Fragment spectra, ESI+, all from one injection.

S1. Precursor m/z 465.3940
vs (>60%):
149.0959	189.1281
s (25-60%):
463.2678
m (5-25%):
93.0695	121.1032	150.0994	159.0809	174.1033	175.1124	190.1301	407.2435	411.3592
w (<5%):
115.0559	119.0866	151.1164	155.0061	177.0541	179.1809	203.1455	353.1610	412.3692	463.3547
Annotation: Ion C29H53O4+, likely [M+H]+ of C29H52O4; structure open. This scan alone may not settle the call. (p = 0.72). RT 4.6 min.
Fragment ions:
m/z 93.0695 C7H9+
m/z 119.0866 C9H11+
m/z 149.0959 C10H13O+
m/z 159.0809 C11H11O+
m/z 175.1124 C12H15O+
m/z 189.1281 C13H17O+

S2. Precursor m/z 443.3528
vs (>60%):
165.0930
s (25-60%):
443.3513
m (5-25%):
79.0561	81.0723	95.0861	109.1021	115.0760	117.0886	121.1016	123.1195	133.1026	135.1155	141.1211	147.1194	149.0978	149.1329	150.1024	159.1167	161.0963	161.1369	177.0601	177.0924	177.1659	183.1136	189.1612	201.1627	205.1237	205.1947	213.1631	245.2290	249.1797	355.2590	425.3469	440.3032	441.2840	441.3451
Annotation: Ion C29H47O3+, likely [M+H]+ of C29H46O3; structure open. RT 4.7 min.

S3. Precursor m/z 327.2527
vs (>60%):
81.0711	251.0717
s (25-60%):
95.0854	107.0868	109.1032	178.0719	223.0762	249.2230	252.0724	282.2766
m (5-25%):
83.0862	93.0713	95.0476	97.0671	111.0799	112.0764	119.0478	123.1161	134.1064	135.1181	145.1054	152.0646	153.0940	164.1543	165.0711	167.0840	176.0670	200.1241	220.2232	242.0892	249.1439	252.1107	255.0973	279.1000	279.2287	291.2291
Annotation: The ion is C19H35O4+. This scan alone may not settle the call. Much of the strong signal is not assigned to this ion. RT 4.5 min.

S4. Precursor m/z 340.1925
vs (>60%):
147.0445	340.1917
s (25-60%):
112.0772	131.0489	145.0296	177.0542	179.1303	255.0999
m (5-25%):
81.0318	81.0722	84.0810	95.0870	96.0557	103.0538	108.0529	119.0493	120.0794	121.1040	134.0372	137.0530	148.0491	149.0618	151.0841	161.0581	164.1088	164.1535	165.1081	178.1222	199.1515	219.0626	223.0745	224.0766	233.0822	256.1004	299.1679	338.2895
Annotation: Fragments with one fitting formula: 131.0489 C9H7O+, 96.0557 C4H6N3+, 84.0810 C5H10N+. Often a marker: 84.0810 (lysine or pipecolate immonium); isomers are possible. No formula scored well. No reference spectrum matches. RT 4.7 min.

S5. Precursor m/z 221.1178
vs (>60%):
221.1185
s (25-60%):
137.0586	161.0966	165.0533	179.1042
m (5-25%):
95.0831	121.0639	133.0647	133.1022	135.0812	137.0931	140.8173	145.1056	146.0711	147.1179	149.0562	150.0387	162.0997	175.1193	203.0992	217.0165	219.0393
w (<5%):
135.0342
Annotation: Tentative composition C13H17O3+. This ion alone may not settle the call. RT 4.6 min.

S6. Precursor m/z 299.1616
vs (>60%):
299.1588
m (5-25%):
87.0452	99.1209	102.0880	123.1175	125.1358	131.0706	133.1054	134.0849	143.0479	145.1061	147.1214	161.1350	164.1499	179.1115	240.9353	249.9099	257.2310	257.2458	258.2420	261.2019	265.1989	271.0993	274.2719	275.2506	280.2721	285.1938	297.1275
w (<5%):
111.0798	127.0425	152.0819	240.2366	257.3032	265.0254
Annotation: Fragments with one fitting formula: 152.0819 C7H10N3O+, 131.0706 C6H11O3+, 123.1175 C9H15+. No formula scored well. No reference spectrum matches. RT 4.7 min.

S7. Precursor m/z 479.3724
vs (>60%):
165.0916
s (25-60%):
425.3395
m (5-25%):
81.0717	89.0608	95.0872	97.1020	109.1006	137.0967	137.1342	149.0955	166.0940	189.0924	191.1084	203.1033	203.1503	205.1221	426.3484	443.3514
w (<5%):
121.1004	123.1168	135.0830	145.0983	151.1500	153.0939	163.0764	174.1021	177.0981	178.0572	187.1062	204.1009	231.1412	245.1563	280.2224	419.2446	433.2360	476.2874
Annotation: Tentative composition C29H51O5+. This scan alone may not settle the call. (p = 0.78). RT 4.7 min.
Ranked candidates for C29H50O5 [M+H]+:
Cc1c(C)c2c(c(C)c1O)CCC(C)(CCCC(C)CCCC(C)(O)CCC(O)C(C)(C)O)O2 (0.13)
Cc1c(C)c2c(c(C)c1O)CCC(C)(CCCC(CO)CCCC(CO)CCCC(C)CO)O2 (0.03)
CC1=C(C)C(=O)C(CCC(C)(O)CCCC(C)CCCC(C)(O)CCC(O)C(C)C)=C(C)C1=O (0.03)
none of these (0.81)
Fragment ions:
m/z 97.1020 C7H13+
m/z 109.1006 C8H13+
m/z 137.0967 C9H13O+
m/z 149.0955 C10H13O+
m/z 163.0764 C10H11O2+
m/z 165.0916 C10H13O2+
m/z 205.1221 C13H17O2+
m/z 443.3514 C29H47O3+ (loss of 2 H2O)

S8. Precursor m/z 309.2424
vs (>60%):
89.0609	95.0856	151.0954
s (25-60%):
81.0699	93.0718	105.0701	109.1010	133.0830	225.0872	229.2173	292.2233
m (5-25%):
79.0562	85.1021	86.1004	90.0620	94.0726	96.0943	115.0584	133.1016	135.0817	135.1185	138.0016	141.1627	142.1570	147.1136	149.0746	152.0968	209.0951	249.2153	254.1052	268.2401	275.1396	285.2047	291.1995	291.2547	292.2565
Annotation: Tentative composition C19H33O3+. Much of the strong signal is not assigned to this ion. RT 4.5 min.

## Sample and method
Organism: Homo sapiens
Instrument: maXis
Sample metadata: method: RP C18 LC-MS/MS positive, maXis qTOF; extract: 90% ethanol; material: feces (swab extract)
Project: AMG 500 antibiotics 09222016
Keywords: Fecal, American Gut, antibiotic
